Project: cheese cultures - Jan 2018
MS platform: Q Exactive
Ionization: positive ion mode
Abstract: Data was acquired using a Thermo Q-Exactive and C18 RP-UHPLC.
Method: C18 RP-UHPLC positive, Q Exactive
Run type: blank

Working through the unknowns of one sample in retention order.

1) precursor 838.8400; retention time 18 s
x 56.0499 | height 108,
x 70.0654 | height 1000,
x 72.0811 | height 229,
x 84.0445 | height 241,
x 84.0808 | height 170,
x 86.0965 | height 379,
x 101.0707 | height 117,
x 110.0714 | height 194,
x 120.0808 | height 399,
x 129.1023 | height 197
Small ions: 120.0808 C8H10N+, 101.0707 C4H9N2O+, 86.0965 C5H12N+, 84.0808 C5H10N+, 84.0445 C4H6NO+, 72.0811 C4H10N+, 70.0654 C4H8N+, 56.0499 C3H6N+.

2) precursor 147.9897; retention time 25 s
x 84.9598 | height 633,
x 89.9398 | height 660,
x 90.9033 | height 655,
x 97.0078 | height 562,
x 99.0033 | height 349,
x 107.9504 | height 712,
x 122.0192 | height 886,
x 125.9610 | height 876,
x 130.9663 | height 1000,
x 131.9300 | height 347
Reads as inorganic or metal-containing ion.

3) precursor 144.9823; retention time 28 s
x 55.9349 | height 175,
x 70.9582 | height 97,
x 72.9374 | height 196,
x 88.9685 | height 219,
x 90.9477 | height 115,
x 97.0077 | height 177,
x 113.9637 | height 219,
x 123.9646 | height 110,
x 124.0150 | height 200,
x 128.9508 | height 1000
Reads as inorganic or metal-containing ion.

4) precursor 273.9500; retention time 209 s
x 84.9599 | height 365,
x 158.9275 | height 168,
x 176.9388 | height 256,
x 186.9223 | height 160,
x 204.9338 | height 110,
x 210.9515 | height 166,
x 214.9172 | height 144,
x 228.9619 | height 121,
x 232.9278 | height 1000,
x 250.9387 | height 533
Reads as inorganic or metal-containing ion.

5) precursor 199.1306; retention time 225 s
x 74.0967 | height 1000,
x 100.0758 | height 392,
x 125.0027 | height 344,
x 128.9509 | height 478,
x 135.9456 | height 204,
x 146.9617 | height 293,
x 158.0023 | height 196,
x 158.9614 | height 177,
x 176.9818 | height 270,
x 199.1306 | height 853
Small ions: 74.0967 C4H12N+.

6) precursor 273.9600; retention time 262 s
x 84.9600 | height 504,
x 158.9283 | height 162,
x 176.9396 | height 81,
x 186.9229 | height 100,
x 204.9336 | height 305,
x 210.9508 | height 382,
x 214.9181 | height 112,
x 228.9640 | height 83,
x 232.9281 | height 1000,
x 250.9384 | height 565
Reads as inorganic or metal-containing ion.

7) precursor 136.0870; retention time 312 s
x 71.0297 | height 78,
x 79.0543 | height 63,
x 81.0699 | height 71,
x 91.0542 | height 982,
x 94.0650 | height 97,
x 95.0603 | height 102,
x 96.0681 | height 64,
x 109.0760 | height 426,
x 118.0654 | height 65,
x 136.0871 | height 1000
The ion is C7H10N3+.

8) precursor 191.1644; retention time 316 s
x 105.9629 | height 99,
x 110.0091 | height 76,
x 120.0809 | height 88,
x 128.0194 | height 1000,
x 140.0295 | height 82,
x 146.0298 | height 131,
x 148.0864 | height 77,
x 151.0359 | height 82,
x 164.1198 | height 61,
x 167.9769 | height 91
Unassigned.

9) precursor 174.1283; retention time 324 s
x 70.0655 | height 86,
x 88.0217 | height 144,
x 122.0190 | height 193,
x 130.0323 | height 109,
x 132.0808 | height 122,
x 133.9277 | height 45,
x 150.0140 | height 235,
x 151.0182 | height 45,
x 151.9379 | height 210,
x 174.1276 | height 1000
Tentative composition C12H16N+. The call may need more than this one scan.

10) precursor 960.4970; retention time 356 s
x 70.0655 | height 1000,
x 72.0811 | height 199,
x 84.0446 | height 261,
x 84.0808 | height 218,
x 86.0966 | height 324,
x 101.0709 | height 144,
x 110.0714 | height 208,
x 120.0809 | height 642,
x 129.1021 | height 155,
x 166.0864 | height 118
Small ions: 120.0809 C8H10N+, 101.0709 C4H9N2O+, 86.0966 C5H12N+, 84.0808 C5H10N+, 84.0446 C4H6NO+, 72.0811 C4H10N+, 70.0655 C4H8N+.

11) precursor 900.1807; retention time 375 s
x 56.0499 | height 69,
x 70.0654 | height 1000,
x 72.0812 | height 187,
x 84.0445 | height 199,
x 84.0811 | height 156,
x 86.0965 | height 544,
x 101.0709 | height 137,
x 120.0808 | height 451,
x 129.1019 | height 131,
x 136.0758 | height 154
Small ions: 120.0808 C8H10N+, 101.0709 C4H9N2O+, 86.0965 C5H12N+, 84.0811 C5H10N+, 84.0445 C4H6NO+, 72.0812 C4H10N+, 70.0654 C4H8N+, 56.0499 C3H6N+.

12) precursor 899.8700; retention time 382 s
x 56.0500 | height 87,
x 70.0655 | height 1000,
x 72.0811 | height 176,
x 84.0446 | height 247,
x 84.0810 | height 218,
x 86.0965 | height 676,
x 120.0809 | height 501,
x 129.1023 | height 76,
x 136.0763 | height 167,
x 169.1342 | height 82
Small ions: 169.1342 C9H17N2O+, 136.0763 C8H10NO+, 120.0809 C8H10N+, 86.0965 C5H12N+, 84.0810 C5H10N+, 84.0446 C4H6NO+, 72.0811 C4H10N+, 70.0655 C4H8N+, 56.0500 C3H6N+.

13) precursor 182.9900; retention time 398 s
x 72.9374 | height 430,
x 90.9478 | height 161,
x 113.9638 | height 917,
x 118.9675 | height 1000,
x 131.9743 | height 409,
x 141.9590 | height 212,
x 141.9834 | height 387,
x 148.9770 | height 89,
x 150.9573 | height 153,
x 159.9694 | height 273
Reads as inorganic or metal-containing ion.

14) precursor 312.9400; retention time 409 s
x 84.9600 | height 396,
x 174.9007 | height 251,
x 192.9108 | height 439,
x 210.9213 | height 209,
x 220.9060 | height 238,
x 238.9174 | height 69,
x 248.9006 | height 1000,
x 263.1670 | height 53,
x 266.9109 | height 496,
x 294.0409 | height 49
Reads as inorganic or metal-containing ion.

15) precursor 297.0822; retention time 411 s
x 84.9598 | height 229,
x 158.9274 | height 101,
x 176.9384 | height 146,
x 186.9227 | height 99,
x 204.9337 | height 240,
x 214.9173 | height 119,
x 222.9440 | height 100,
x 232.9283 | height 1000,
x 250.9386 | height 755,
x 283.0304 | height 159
Probably not a sample metabolite as such: iron adduct ion, FeC10H25O4S+.
